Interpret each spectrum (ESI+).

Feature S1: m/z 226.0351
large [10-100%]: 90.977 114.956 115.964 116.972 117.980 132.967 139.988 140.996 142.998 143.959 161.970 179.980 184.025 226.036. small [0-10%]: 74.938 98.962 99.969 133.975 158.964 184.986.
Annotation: Reads as inorganic or metal-containing ion. (p = 0.80). Retention time: 7.6 min.

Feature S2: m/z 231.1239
large [10-100%]: 90.977 107.061 [C6H7N2+] 148.087 [C8H10N3+] 149.071 [C8H9N2O+] 162.998 189.114 [C10H13N4+] 190.098 [C10H12N3O+] 231.124 [precursor]. small [0-10%]: 64.978 67.957 82.065 [C5H8N+] 83.061 [C4H7N2+] 87.977 104.008 121.973 123.973 125.071 [C6H9N2O+] 126.927 131.061 [C8H7N2+] 148.993 150.067 [C7H8N3O+] 159.107 165.962 167.962 184.888.
Annotation: Ion formula C12H15N4O+; adduct and structure open. This scan alone may not settle the call. (p = 0.97). Retention time: 7.6 min.

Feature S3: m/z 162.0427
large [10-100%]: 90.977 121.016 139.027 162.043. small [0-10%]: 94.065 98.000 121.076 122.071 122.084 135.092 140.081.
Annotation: No confident match or formula. Retention time: 7.7 min.

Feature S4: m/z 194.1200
large [10-100%]: 58.066 [C3H8N+] 135.044 [C8H7O2+] 194.117 [precursor]. small [0-10%]: 59.061 89.060 107.049 110.071 124.087 126.066 133.086 134.096 135.065 135.091 135.117 136.049 136.086 151.086 151.097 152.081 152.092 152.107 152.118 153.065 153.077 153.102 176.082 177.076 177.102.
Annotation: C11H16NO2+; most likely C11H15NO2 as [M+H]+. No structure assigned. (p = 0.87). Retention time: 7.5 min.

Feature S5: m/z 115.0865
large [10-100%]: 56.050 [C3H6N+] 59.061 [C2H7N2+] 73.076 [C3H9N2+] 74.060 [C3H8NO+] 115.087 [precursor]. small [0-10%]: 57.034 60.045 70.065 [C4H8N+] 72.081 74.097.
Annotation: C5H11N2O+; most likely C5H10N2O as [M+H]+. No structure assigned. (p = 0.90). Retention time: 7.5 min.
Possible structures for C5H10N2O [M+H]+ (probability): N-(1-aminopropylidene)acetamide, CCC(N)=NC(C)=O, p=10%; N-ethanimidoyl-N-methylacetamide, CC(=N)N(C)C(C)=O, p=5%; other, p=85%

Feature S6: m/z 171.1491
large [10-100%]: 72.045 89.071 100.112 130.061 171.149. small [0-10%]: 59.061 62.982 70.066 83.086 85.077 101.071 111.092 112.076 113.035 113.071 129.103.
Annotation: C9H19N2O+; most likely C9H18N2O as [M+H]+. No structure assigned. Much of the strong signal is not assigned to this ion. Retention time: 7.7 min.

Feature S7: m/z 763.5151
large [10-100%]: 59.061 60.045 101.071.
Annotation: Small ions: 101.071 C4H9N2O+, 60.045 C2H6NO+, 59.061 C2H7N2+. Retention time: 7.5 min.

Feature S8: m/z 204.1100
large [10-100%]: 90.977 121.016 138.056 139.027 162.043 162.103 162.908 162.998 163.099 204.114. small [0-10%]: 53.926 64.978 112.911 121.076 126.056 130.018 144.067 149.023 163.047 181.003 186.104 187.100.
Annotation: Small ions: 144.067 C6H10NO3+, 121.076 C7H9N2+. Retention time: 7.7 min.

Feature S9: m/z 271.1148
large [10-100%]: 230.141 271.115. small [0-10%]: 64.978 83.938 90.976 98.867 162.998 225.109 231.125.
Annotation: Reads as inorganic or metal-containing ion. This scan alone may not settle the call. (p = 0.76). Retention time: 7.7 min.

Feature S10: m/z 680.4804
large [10-100%]: 57.070 [C4H9+ (*C(C)(C)C)] 383.139 [C22H24O4P+] 439.204 [C26H32O4P+] 495.267 [C30H40O4P+] 496.269 551.329 [C34H48O4P+] 607.392 [C38H56O4P+] 663.453 [C42H64O4P+]. small [0-10%]: 327.078 [C18H16O4P+] 552.332 608.392.
Annotation: Likely Tris(2,4-di-tert-butylphenyl)phosphate, CC(C)(C)c1ccc(OP(=O)(Oc2ccc(C(C)(C)C)cc2C(C)(C)C)Oc2ccc(C(C)(C)C)cc2C(C)(C)C)c(C(C)(C)C)c1 (C42H63O4P, [M+NH4]+). Class: Organic phosphoric acids and derivatives. (p = 0.86). Retention time: 7.5 min.
Possible structures for C42H63O4P [M+NH4]+ (probability): Tris(2,4-di-tert-butylphenyl)phosphate, CC(C)(C)c1ccc(OP(=O)(Oc2ccc(C(C)(C)C)cc2C(C)(C)C)Oc2ccc(C(C)(C)C)cc2C(C)(C)C)c(C(C)(C)C)c1, p=86%; other, p=14%

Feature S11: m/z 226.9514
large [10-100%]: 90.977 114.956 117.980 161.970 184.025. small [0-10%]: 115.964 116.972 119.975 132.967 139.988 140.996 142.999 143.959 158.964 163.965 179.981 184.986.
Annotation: Reads as inorganic or metal-containing ion. (p = 0.80). Retention time: 7.7 min.

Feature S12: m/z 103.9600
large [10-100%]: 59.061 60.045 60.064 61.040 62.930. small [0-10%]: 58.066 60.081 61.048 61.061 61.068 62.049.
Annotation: Unknown. Retention time: 7.6 min.

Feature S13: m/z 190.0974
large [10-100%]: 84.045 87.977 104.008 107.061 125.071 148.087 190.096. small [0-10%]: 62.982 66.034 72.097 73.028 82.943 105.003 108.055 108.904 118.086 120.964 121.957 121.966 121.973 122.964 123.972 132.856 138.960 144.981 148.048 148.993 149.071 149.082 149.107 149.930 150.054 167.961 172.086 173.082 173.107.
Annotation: Best ion formula, uncertain: C10H12N3O+. Retention time: 7.7 min.

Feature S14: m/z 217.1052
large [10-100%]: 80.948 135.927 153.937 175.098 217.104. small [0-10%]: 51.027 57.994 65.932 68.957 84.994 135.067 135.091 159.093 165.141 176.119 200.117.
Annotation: Reads as inorganic or metal-containing ion. This scan alone may not settle the call. (p = 0.78). Retention time: 7.5 min.

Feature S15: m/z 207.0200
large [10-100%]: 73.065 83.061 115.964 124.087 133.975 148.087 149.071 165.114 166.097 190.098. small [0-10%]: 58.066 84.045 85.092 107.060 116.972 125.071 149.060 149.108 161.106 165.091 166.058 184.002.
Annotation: Not annotated. Retention time: 7.6 min.

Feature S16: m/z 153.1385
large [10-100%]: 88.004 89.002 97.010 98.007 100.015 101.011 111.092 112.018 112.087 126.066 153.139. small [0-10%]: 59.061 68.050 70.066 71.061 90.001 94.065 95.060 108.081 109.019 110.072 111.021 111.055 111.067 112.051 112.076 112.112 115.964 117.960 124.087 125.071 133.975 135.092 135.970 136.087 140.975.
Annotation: Best ion formula, uncertain: C9H17N2+. This scan alone may not settle the call. Retention time: 7.5 min.

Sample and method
Source given for the study: environmental samples
Acquired on: Q Exactive
Preparation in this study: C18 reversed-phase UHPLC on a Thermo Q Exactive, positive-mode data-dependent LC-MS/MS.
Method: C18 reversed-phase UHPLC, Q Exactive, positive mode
Dataset: EMP 500 Metabolomics
